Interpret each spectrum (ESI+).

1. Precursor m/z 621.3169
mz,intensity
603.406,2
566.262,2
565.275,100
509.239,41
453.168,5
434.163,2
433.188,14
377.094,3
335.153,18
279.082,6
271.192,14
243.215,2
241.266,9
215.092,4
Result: Composition C33H51O7P2+; not identified further. A better scan would help confirm this. Eluted at 10.2 min.

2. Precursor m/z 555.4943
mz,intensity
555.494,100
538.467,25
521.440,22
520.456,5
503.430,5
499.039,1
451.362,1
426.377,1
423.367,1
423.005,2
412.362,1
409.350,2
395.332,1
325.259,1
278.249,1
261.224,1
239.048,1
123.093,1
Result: Precursor loses NH3 to 538.467, H2O + NH3 to 520.456. Ranked ion formulas (unconfirmed): C36H63N2O2+ 0.65. Assuming C36H63N2O2+: fragments: 538.467 C36H60NO2+, 520.456 C36H58NO+, 426.377 C29H48NO+, 423.367 C30H47O+, 409.350 C29H45O+, 261.224 C18H29O+. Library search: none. Eluted at 10.1 min.

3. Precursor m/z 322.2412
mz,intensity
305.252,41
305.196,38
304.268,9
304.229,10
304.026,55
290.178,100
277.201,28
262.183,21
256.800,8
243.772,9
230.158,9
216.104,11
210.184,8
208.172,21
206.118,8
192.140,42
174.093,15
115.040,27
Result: Ion formula probably C19H32NO3+. A better scan would help confirm this. Eluted at 10.4 min.

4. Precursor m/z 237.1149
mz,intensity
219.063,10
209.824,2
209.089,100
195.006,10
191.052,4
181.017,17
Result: Composition C13H17O4+; not identified further. A better scan would help confirm this. Some main peaks are unassigned, so the spectrum may be mixed. Eluted at 9.8 min.

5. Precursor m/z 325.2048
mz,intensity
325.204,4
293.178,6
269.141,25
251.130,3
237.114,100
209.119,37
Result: C18H29O5+; most likely C18H28O5 as [M+H]+. No structure assigned. Eluted at 9.7 min.
Peak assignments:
  209.119 = C12H17O3+ (C6H12O2 lost)
  237.114 = C13H17O4+ (C5H12O lost)
  269.141 = C14H21O5+ (C4H8 lost)
  293.178 = C17H25O4+ (CH4O lost)
  325.204 = precursor

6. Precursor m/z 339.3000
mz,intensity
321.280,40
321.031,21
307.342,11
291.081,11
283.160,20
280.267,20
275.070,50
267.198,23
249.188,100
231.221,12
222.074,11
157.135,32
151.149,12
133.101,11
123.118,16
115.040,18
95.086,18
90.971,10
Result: Low-mass fragments fit 123.118 C9H15+, 115.040 C5H7O3+, 95.086 C7H11+. No formula scored well. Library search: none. Eluted at 10.7 min.

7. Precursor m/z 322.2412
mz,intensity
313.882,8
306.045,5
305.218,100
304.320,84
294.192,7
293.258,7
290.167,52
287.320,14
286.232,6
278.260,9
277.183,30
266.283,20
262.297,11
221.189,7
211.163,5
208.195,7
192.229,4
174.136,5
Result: Ion formula probably C19H32NO3+. A better scan would help confirm this. Some main peaks are unassigned, so the spectrum may be mixed. Eluted at 10.4 min.

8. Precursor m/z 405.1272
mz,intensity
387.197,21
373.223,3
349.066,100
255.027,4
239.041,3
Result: Precursor loses C4H8 to 349.066. Ranked ion formulas (unconfirmed): C18H21N4O5S+ 0.09. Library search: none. Eluted at 10.1 min.

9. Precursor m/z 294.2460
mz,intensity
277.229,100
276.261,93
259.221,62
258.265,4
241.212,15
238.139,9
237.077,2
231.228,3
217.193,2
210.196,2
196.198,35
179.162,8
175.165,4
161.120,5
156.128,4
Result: Ion formula probably C18H32NO2+. A better scan would help confirm this. Some main peaks are unassigned, so the spectrum may be mixed. Eluted at 10.9 min.

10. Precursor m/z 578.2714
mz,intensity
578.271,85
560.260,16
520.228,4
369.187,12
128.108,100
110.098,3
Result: Precursor loses H2O to 560.260. Ranked ion formulas (unconfirmed): C33H41NO6P+ 0.84; C35H36N3O5+ 0.08. Assuming C33H41NO6P+: fragment formulas: 560.260 C33H39NO5P+, 128.108 C7H14NO+. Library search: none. Eluted at 8.6 min.

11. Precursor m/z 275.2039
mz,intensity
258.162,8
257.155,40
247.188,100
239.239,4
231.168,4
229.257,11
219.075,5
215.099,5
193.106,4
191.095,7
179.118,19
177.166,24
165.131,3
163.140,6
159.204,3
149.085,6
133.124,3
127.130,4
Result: Composition C18H27O2+; not identified further. A better scan would help confirm this. Some main peaks are unassigned, so the spectrum may be mixed. Eluted at 9.4 min.

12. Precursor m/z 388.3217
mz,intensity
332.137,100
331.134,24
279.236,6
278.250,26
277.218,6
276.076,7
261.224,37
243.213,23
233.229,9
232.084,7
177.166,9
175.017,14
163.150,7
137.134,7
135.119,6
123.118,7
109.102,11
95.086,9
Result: Low-mass fragments fit 163.150 C12H19+, 137.134 C10H17+, 135.119 C10H15+, 109.102 C8H13+, 95.086 C7H11+. No formula scored well. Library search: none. Eluted at 9.3 min.

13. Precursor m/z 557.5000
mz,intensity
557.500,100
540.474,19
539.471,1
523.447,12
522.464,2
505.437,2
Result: Precursor loses NH3 to 540.474, H2O + NH3 to 522.464. No formula scored well. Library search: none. Eluted at 10.0 min.

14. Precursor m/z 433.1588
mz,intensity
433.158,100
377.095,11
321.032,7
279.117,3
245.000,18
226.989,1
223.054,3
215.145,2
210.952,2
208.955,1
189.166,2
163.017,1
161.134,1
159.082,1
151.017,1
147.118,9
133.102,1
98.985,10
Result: Precursor loses C4H8 to 377.095. Low-mass fragments fit 161.134 C12H17+, 147.118 C11H15+. No formula scored well. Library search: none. Eluted at 9.0 min.

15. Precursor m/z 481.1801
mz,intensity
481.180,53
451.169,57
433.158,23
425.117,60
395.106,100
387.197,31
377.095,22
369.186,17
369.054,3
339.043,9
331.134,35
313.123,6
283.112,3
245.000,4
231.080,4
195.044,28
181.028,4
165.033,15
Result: Precursor loses CH2O to 451.169, C4H8 to 425.117. No formula scored well. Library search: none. Eluted at 10.6 min.

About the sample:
Organism: Mus musculus
MS platform: LTQ Orbitrap Velos
Preparation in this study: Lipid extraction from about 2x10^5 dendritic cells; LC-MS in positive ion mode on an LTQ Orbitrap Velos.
This injection: treatment: untreated; method: lipidomics, positive mode, LTQ Orbitrap Velos; material: dendritic cells; time: 0 h
Data set: Mouse dendritic cell lipidome response to wild-type West Nile virus (WNV-NY)
Tags: omics, proteomics, West Nile virus
